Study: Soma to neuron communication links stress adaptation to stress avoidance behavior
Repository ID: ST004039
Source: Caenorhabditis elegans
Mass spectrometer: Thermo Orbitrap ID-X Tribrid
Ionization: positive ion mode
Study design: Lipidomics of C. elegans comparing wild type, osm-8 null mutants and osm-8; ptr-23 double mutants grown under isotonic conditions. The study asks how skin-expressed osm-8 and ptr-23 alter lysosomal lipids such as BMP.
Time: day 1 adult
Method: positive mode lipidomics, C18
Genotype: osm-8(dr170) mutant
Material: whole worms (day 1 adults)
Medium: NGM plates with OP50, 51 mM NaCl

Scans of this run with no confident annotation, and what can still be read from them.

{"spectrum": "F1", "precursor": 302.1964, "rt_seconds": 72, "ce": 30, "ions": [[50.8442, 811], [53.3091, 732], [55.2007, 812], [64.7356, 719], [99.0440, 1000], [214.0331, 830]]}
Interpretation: Composition C15H28NO5+; not identified further. This scan alone may not settle the call. Much of the strong signal is not assigned to this ion.

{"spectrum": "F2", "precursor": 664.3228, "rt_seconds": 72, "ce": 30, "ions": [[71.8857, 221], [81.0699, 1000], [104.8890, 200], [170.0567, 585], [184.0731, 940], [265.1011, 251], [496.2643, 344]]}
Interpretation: Fragments with one fitting formula: 81.0699 C6H9+. Tentative formulas, best first: C36H46N3O9+ (score 0.12, explains 81%). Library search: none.

{"spectrum": "F3", "precursor": 851.3973, "z": "1+", "rt_seconds": 73, "ce": 30, "ions": [[437.1933, 1000, "C24H30NaO6+"], [438.1968, 52]]}
Interpretation: Ion formula probably C48H60NaO12+.

{"spectrum": "F4", "precursor": 281.2112, "rt_seconds": 73, "ce": 30, "ions": [[57.0335, 110, "C3H5O+"], [61.0284, 72, "C2H5O2+"], [69.0334, 248, "C4H5O+"], [81.0335, 41, "C5H5O+"], [83.0490, 87, "C5H7O+"], [85.0282, 97, "C4H5O2+"], [91.0388, 102, "C3H7O3+"], [107.0853, 223, "C8H11+"], [111.0439, 104, "C6H7O2+"], [119.0855, 73, "C9H11+"], [129.0544, 116, "C6H9O3+"], [135.0803, 1000, "C9H11O+"], [147.0652, 67]]}
Interpretation: Ion formula probably C17H29O3+. The spectrum may be mixed.
Structure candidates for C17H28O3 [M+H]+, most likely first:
Dihydropanaxacol, CCCCCCCC(O)C(O)CC#CC#CC(O)CC, p=12%
none of these, p=88%

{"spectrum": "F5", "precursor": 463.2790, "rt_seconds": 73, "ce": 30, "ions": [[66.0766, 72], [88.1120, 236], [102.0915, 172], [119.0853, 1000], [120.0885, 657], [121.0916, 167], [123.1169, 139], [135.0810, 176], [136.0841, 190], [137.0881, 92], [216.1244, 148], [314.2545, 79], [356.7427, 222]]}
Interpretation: Fragments with one fitting formula: 123.1169 C9H15+, 119.0853 C9H11+, 102.0915 C5H12NO+, 88.1120 C5H14N+. Formula: undetermined. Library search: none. The spectrum may be mixed.

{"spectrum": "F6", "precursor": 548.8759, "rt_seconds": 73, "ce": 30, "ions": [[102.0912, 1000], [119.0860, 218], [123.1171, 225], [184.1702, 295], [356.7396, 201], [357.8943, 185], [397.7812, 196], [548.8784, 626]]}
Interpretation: Fragments with one fitting formula: 123.1171 C9H15+, 102.0912 C5H12NO+. Formula: undetermined. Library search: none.

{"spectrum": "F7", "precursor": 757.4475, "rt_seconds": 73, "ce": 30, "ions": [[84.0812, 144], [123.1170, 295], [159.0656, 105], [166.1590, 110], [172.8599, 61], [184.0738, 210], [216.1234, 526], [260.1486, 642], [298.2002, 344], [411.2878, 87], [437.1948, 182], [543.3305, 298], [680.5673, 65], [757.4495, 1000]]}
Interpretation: Fragments with one fitting formula: 166.1590 C11H20N+, 123.1170 C9H15+. Formula: undetermined. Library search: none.

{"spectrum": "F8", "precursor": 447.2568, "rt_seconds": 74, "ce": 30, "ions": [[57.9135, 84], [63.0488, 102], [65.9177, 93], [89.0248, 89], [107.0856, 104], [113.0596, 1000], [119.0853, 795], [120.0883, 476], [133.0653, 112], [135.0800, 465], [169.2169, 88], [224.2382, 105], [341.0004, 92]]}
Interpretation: Ion C25H36NO6+, likely [M+NH4]+ of C25H32O6; structure open. What was isolated is the M+1 isotope of that ion.

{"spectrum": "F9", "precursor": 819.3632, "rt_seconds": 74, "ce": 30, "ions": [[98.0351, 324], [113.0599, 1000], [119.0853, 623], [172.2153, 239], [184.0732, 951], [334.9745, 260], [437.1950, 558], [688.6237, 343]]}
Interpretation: Fragments with one fitting formula: 119.0853 C9H11+, 113.0599 C6H9O2+, 98.0351 C3H4N3O+. Formula: undetermined. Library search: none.

{"spectrum": "F10", "precursor": 412.3419, "rt_seconds": 74, "ce": 30, "ions": [[55.0179, 415, "C3H3O+"], [81.0698, 275, "C6H9+"], [83.0856, 154, "C6H11+"], [86.9404, 103], [99.0807, 666, "C6H11O+"], [155.1070, 270, "C9H15O2+"], [171.1017, 1000, "C9H15O3+"], [196.8421, 86], [225.1115, 792, "C12H17O4+"], [341.1950, 110], [364.8846, 89]]}
Interpretation: Ion formula probably C24H46NO4+. This scan alone may not settle the call.

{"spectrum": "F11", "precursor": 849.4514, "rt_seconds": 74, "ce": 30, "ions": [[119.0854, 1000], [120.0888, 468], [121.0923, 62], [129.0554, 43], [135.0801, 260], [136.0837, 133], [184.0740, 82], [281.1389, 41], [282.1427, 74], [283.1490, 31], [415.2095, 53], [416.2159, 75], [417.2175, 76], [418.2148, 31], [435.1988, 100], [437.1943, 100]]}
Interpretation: Fragments with one fitting formula: 135.0801 C9H11O+, 119.0854 C9H11+. Formula: undetermined. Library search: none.

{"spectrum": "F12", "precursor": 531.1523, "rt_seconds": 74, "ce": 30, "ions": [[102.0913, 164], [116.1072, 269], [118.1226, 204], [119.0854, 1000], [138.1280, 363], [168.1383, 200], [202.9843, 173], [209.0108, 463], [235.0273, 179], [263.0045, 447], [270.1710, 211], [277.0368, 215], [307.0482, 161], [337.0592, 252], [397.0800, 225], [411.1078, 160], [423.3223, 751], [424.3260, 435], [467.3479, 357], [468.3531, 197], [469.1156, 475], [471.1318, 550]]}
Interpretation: Fragments with one fitting formula: 168.1383 C10H18NO+, 138.1280 C9H16N+, 119.0854 C9H11+, 118.1226 C6H16NO+, 116.1072 C6H14NO+, 102.0913 C5H12NO+. Formula: undetermined. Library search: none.

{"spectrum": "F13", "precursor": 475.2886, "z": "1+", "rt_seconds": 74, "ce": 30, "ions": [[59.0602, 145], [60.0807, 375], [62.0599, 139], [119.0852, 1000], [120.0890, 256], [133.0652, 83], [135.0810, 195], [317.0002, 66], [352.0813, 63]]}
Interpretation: Fragments with one fitting formula: 119.0852 C9H11+, 62.0599 C2H8NO+, 60.0807 C3H10N+, 59.0602 C2H7N2+. Formula: undetermined. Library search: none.

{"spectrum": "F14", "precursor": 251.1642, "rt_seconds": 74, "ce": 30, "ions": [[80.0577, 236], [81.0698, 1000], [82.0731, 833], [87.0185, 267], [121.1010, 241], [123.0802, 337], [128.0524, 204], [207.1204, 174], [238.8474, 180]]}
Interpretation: Composition C15H23O3+; not identified further.

{"spectrum": "F15", "precursor": 514.3160, "rt_seconds": 75, "ce": 30, "ions": [[81.0700, 50, "C6H9+"], [83.0856, 47, "C6H11+"], [100.1119, 1000, "C6H14N+"], [102.0912, 334, "C5H12NO+"], [102.1275, 39], [119.0855, 208, "C9H11+"], [123.1168, 144, "C9H15+"], [135.0805, 48, "C9H11O+"], [159.0660, 41], [202.1078, 81, "C9H16NO4+"], [216.1237, 93], [334.7256, 44], [360.1665, 44], [415.1264, 31], [428.2311, 33], [503.3297, 31], [514.3118, 69, "precursor"]]}
Interpretation: Ion formula probably C30H44NO6+. This scan alone may not settle the call.

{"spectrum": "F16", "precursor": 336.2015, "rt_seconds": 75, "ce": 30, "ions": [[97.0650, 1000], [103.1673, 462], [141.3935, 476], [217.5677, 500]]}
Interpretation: Composition C15H30NO7+; not identified further. This scan alone may not settle the call. Much of the strong signal is not assigned to this ion.

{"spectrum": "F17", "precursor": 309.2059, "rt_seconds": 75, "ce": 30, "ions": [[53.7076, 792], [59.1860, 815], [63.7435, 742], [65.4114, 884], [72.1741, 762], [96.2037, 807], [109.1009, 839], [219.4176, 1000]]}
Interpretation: Ion formula probably C18H29O4+. This scan alone may not settle the call. Much of the strong signal is not assigned to this ion. The spectrum may be mixed.

{"spectrum": "F18", "precursor": 335.2577, "rt_seconds": 75, "ce": 30, "ions": [[97.0649, 1000, "C6H9O+"], [123.0804, 681, "C8H11O+"], [234.1505, 627], [235.1510, 914]]}
Interpretation: Ion formula probably C21H35O3+.
Structure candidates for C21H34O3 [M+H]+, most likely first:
CC(C)C1CCC(C)C2OC(C)(CCCC3=CC(=O)CCC3)OC12, p=9%
CC1CCC2C(C)(CCC3C2(C)CCC2(OCCO2)C3(C)C)C1=O, p=3%
none of these, p=88%

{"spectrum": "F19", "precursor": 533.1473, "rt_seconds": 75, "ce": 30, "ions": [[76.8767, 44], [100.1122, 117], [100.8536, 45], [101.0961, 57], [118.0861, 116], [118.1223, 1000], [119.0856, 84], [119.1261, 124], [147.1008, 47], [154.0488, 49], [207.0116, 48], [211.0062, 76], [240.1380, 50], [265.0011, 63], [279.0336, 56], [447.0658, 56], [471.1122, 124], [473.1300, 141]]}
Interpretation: Fragments with one fitting formula: 119.0856 C9H11+, 118.1223 C6H16NO+, 118.0861 C5H12NO2+, 101.0961 C6H13O+, 100.1122 C6H14N+. Formula: undetermined. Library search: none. The spectrum may be mixed.

{"spectrum": "F20", "precursor": 334.2373, "rt_seconds": 75, "ce": 30, "ions": [[69.0700, 53, "C5H9+"], [95.0854, 65, "C7H11+"], [97.0646, 106, "C6H9O+"], [101.0596, 62, "C5H9O2+"], [110.0163, 33], [111.0794, 33, "C7H11O+"], [113.0594, 89, "C6H9O2+"], [115.0755, 62, "C6H11O2+"], [123.1174, 36, "C9H15+"], [131.0701, 45, "C6H11O3+"], [133.0648, 66, "C9H9O+"], [177.0904, 181, "C11H13O2+"], [184.1694, 100, "C11H22NO+"], [194.1186, 154], [234.1485, 476, "C14H20NO2+"], [263.9238, 46], [281.0264, 39], [334.2373, 1000, "precursor"]]}
Interpretation: Ion C20H32NO3+, likely [M+H]+ of C20H31NO3; structure open.

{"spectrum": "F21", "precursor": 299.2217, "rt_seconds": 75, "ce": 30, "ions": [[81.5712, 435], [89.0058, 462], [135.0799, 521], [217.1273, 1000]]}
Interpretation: Ion formula probably C17H31O4+. Another ion of the same compound would help confirm this. Much of the strong signal is not assigned to this ion.

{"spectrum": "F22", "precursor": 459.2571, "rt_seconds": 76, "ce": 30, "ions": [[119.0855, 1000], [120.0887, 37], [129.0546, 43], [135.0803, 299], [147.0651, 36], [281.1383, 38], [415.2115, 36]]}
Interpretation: Fragments with one fitting formula: 135.0803 C9H11O+, 119.0855 C9H11+. Formula: undetermined. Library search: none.
